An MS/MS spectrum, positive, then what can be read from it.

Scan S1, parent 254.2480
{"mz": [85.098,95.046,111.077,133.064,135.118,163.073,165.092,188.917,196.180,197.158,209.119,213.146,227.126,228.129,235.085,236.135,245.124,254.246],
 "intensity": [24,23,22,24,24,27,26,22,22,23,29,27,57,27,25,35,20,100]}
The ion is C16H32NO+. This ion alone may not settle the call. Much of the strong signal is not assigned to this ion. Elutes at 305 s.

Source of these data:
Organism: Homo sapiens
MS platform: maXis
Sample: extract: ethanol-water (1:1); clinical group: psoriasis; material: skin swab; method: C18 reverse phase, ESI positive, maXis
Project: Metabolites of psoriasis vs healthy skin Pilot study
